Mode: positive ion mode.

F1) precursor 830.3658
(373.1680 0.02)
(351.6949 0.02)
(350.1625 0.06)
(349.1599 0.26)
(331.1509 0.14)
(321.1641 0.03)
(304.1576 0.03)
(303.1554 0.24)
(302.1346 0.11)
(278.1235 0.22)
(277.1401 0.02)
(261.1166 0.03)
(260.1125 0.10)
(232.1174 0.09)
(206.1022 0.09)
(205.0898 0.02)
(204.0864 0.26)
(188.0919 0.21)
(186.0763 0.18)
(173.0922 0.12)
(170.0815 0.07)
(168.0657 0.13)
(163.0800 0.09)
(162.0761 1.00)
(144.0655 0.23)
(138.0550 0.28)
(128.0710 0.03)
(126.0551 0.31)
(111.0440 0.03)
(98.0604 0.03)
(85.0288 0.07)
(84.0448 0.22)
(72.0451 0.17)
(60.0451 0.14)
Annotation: Low-mass fragments fit 173.0922 C7H13N2O3+, 170.0815 C8H12NO3+, 168.0657 C8H10NO3+, 144.0655 C6H10NO3+, 138.0550 C7H8NO2+, 126.0551 C6H8NO2+, 85.0288 C4H5O2+, 84.0448 C4H6NO+, 72.0451 C3H6NO+. Possible markers: 84.0448 (glutamate or glutamine fragment). Retention 15.4 min.

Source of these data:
Source: Clostridium difficile
Mass spectrometer: UHPLC dionex 3000- qExactive Focus
Time: 6 h exponential growth
Strain: 630Δerm
Material: peptidoglycan muropeptides from vegetative cells
Medium: sporulation medium
Study: 2020 LCMS CdifficilePGs deacetylation
Repository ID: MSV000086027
